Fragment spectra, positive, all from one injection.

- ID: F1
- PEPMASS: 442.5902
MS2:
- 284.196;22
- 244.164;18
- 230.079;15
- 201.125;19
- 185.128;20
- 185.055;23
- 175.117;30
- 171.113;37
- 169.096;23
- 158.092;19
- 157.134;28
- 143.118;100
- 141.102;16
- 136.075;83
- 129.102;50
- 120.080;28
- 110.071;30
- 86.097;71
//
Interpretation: Small ions: 158.092 C6H12N3O2+, 157.134 C8H17N2O+, 110.071 C5H8N3+. RT 183 s.

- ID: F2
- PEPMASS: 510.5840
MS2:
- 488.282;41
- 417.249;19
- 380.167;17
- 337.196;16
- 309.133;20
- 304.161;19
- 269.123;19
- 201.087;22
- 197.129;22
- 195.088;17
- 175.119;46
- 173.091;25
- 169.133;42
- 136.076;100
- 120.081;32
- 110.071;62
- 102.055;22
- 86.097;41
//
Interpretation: Small ions: 173.091 C7H13N2O3+, 136.076 C8H10NO+, 102.055 C4H8NO2+. RT 188 s.

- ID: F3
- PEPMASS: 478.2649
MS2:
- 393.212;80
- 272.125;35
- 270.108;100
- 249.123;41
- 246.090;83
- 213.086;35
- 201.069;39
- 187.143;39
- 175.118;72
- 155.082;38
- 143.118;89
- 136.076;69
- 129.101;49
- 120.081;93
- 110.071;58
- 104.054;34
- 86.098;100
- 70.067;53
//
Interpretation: Likely formula C21H37N5O6 ([M+Na]+, ion C21H37N5NaO6+). Another ion of the same compound would help confirm this. RT 188 s.
Fragment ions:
- 270.108: C11H16N3O5+
- 249.123: C13H17N2O3+
- 213.086: C9H13N2O4+
- 201.069: C16H9+
- 155.082: C7H11N2O2+
- 143.118: C7H15N2O+
- 136.076: C8H10NO+
- 110.071: C5H8N3+

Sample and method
Source: Mus musculus
Acquired on: impact
Method: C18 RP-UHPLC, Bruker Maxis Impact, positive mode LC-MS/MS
